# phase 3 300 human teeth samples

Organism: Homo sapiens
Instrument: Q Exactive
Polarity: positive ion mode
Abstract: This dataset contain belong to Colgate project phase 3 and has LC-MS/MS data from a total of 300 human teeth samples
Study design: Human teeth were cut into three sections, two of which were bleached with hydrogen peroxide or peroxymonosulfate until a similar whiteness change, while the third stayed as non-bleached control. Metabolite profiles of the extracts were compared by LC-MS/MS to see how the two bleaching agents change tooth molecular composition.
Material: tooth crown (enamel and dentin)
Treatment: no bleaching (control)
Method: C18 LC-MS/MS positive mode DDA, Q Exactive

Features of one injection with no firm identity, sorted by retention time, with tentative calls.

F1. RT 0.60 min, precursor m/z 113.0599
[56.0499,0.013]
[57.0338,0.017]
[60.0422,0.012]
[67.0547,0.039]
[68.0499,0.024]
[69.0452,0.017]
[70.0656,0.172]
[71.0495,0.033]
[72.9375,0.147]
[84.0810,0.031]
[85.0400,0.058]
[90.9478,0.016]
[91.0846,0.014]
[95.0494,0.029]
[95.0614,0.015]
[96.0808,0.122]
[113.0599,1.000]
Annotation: Losses from the precursor: H2O to 95.0494, C2H2O to 71.0495, CH2O2 to 67.0547. Low-mass fragments fit 95.0494 C6H7O+, 85.0400 C3H5N2O+, 71.0495 C4H7O+, 69.0452 C3H5N2+, 68.0499 C4H6N+, 67.0547 C5H7+, 57.0338 C3H5O+, 56.0499 C3H6N+.

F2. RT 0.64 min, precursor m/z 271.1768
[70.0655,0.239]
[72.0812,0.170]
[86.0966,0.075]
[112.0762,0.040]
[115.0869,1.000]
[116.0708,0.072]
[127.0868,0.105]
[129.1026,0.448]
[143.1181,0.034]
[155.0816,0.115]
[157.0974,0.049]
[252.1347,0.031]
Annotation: Likely formula C12H22N4O3 ([M+H]+, ion C12H23N4O3+).
Peaks:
157.0974 C7H13N2O2+
155.0816 C7H11N2O2+
129.1026 C6H13N2O+
127.0868 C6H11N2O+
116.0708 C5H10NO2+
115.0869 C5H11N2O+
86.0966 C5H12N+
72.0812 C4H10N+
70.0655 C4H8N+
Ranked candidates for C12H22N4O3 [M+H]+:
CC(C)C(NC(=O)CN)C(=O)N1CCCC1C(N)=O (in silico) (13%)
CC(C)C(N)C(=O)NCC(=O)N1CCCC1C(N)=O (in silico) (3%)
none of these (84%)

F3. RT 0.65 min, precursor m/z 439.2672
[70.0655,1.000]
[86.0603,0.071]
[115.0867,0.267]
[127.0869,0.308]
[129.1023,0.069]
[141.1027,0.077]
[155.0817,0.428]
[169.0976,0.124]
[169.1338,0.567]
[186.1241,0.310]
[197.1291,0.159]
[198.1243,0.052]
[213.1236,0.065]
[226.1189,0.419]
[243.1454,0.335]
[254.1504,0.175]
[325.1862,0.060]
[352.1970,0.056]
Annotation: Likely formula C20H34N6O5 ([M+H]+, ion C20H35N6O5+).
Peaks:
254.1504 C12H20N3O3+
243.1454 C10H19N4O3+
226.1189 C10H16N3O3+
213.1236 C10H17N2O3+
198.1243 C9H16N3O2+
197.1291 C10H17N2O2+
186.1241 C8H16N3O2+
169.1338 C9H17N2O+
169.0976 C8H13N2O2+
155.0817 C7H11N2O2+
141.1027 C7H13N2O+
129.1023 C6H13N2O+
127.0869 C6H11N2O+
115.0867 C5H11N2O+
86.0603 C4H8NO+
70.0655 C4H8N+

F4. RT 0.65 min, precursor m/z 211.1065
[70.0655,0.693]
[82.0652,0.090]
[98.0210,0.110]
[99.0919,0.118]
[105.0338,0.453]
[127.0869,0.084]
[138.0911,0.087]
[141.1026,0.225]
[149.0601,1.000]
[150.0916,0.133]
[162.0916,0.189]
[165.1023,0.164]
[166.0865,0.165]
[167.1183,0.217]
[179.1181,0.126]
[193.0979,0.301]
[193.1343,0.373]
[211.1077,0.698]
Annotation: Losses from the precursor: CH2O2 to 165.1023. Low-mass fragments fit 167.1183 C9H15N2O+, 150.0916 C9H12NO+, 141.1026 C7H13N2O+, 127.0869 C6H11N2O+, 99.0919 C5H11N2+, 82.0652 C5H8N+, 70.0655 C4H8N+. Commonly read as 70.0655 (proline immonium), though other structures fit.

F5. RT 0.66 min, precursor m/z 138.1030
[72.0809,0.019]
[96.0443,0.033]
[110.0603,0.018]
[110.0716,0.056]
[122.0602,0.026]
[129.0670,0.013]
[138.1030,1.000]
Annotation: Likely formula C7H11N3 ([M+H]+, ion C7H12N3+).

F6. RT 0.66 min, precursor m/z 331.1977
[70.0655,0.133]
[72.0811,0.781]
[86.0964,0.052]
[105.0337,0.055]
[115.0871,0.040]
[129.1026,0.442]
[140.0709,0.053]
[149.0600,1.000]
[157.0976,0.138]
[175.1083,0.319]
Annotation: Best ion formula, uncertain: C14H27N4O5+.
Peaks:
175.1083 C7H15N2O3+
157.0976 C7H13N2O2+
149.0600 C9H9O2+
140.0709 C7H10NO2+
129.1026 C6H13N2O+
105.0337 C7H5O+
86.0964 C5H12N+
72.0811 C4H10N+
70.0655 C4H8N+

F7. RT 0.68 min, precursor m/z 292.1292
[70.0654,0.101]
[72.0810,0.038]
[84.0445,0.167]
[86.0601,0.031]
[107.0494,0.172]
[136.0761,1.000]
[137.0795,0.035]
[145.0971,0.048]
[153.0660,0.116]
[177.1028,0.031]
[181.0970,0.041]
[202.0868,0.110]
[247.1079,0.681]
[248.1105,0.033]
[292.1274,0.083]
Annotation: Best ion formula, uncertain: C14H18N3O4+. Class: Carboxylic acids and derivatives.
Peaks:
292.1274 C14H18N3O4+ precursor
247.1079 C13H15N2O3+
202.0868 C12H12NO2+
181.0970 C9H13N2O2+
153.0660 C7H9N2O2+
145.0971 C6H13N2O2+
136.0761 C8H10NO+
107.0494 C7H7O+
84.0445 C4H6NO+
70.0654 C4H8N+

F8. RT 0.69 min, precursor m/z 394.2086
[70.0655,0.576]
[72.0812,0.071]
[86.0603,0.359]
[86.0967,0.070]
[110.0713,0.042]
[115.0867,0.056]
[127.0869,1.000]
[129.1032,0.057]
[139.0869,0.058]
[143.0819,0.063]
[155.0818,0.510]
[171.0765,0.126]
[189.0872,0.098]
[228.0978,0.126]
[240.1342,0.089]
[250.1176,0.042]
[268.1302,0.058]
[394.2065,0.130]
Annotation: Low-mass fragments fit 171.0765 C7H11N2O3+, 155.0818 C7H11N2O2+, 143.0819 C6H11N2O2+, 139.0869 C7H11N2O+, 129.1032 C6H13N2O+, 127.0869 C6H11N2O+, 115.0867 C5H11N2O+, 86.0967 C5H12N+, 86.0603 C4H8NO+, 72.0812 C4H10N+, 70.0655 C4H8N+. Commonly read as 70.0655 (proline immonium), though other structures fit. Ranked ion formulas (unconfirmed): C18H28N5O5+ 0.28.

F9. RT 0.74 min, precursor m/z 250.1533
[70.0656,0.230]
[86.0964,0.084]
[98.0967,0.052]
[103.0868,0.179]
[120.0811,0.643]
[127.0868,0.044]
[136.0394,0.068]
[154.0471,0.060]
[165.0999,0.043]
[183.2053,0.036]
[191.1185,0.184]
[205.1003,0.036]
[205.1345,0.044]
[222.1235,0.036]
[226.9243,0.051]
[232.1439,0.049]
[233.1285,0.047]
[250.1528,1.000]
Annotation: Best ion formula, uncertain: C11H21N3NaO2+. Another ion of the same compound would help confirm this.
Peaks:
250.1528 C11H21N3NaO2+ precursor
191.1185 C11H15N2O+
165.0999 C7H14N2NaO+
136.0394 C7H6NO2+
127.0868 C6H11N2O+
120.0811 C8H10N+
103.0868 C4H11N2O+
98.0967 C6H12N+
86.0964 C5H12N+
70.0656 C4H8N+

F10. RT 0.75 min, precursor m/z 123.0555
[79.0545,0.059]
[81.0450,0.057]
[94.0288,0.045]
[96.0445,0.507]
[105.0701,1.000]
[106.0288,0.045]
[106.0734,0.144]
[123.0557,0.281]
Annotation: Likely formula C6H6N2O ([M+H]+, ion C6H7N2O+).

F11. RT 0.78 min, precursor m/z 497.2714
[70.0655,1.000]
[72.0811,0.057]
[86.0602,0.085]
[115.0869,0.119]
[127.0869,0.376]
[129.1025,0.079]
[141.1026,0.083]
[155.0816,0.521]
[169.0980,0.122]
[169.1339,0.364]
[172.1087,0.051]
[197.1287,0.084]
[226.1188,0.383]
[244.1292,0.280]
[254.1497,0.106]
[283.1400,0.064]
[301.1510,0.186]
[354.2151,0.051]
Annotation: Likely formula C22H36N6O7 ([M+H]+, ion C22H37N6O7+).
Peaks:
354.2151 C16H28N5O4+
301.1510 C12H21N4O5+
283.1400 C12H19N4O4+
254.1497 C12H20N3O3+
244.1292 C10H18N3O4+
226.1188 C10H16N3O3+
197.1287 C10H17N2O2+
172.1087 C7H14N3O2+
169.1339 C9H17N2O+
169.0980 C8H13N2O2+
155.0816 C7H11N2O2+
141.1026 C7H13N2O+
129.1025 C6H13N2O+
127.0869 C6H11N2O+
115.0869 C5H11N2O+
86.0602 C4H8NO+
72.0811 C4H10N+
70.0655 C4H8N+

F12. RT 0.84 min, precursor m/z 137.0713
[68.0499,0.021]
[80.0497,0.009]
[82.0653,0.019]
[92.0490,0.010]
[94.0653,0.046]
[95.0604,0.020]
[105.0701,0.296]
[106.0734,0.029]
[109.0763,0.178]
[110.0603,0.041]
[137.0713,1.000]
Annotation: The ion is C7H9N2O+.

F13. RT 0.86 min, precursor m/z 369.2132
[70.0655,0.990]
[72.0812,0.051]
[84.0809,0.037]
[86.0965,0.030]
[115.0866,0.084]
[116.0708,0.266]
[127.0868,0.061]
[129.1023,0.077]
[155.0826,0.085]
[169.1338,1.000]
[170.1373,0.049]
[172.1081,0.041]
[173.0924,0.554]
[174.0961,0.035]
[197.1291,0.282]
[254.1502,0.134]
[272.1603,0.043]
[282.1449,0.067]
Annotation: [M+H]+ of C17H28N4O5; probably Pro-Val-Gly-Pro, CC(C)C(NC(=O)C1CCCN1)C(=O)NCC(=O)N1CCCC1C(=O)O or a near isomer.
Peaks:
282.1449 C13H20N3O4+
272.1603 C12H22N3O4+
254.1502 C12H20N3O3+
197.1291 C10H17N2O2+
173.0924 C7H13N2O3+
172.1081 C7H14N3O2+
169.1338 C9H17N2O+
155.0826 C7H11N2O2+
129.1023 C6H13N2O+
127.0868 C6H11N2O+
116.0708 C5H10NO2+
115.0866 C5H11N2O+
72.0812 C4H10N+
70.0655 C4H8N+
Ranked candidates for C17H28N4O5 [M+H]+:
Pro-Val-Gly-Pro, CC(C)C(NC(=O)C1CCCN1)C(=O)NCC(=O)N1CCCC1C(=O)O (73%)
none of these (27%)

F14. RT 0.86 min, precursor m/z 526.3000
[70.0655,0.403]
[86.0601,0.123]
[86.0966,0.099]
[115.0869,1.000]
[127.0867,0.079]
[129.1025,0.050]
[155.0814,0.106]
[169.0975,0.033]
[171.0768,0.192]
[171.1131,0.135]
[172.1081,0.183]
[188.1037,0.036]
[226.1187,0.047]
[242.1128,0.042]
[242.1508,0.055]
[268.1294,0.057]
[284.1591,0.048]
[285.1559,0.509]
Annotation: Low-mass fragments fit 172.1081 C7H14N3O2+, 171.1131 C8H15N2O2+, 171.0768 C7H11N2O3+, 129.1025 C6H13N2O+, 127.0867 C6H11N2O+, 115.0869 C5H11N2O+, 86.0966 C5H12N+, 86.0601 C4H8NO+, 70.0655 C4H8N+. Commonly read as 70.0655 (proline immonium), though other structures fit.

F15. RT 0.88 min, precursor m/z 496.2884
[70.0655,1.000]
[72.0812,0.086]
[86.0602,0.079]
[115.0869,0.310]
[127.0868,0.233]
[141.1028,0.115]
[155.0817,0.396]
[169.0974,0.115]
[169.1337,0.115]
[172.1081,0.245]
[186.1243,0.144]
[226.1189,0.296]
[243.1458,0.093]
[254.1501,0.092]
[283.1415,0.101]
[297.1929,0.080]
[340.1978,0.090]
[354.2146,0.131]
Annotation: Likely formula C22H37N7O6 ([M+H]+, ion C22H38N7O6+).
Peaks:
354.2146 C16H28N5O4+
340.1978 C15H26N5O4+
297.1929 C14H25N4O3+
283.1415 C12H19N4O4+
254.1501 C12H20N3O3+
243.1458 C10H19N4O3+
226.1189 C10H16N3O3+
186.1243 C8H16N3O2+
172.1081 C7H14N3O2+
169.1337 C9H17N2O+
169.0974 C8H13N2O2+
155.0817 C7H11N2O2+
141.1028 C7H13N2O+
127.0868 C6H11N2O+
115.0869 C5H11N2O+
86.0602 C4H8NO+
72.0812 C4H10N+
70.0655 C4H8N+
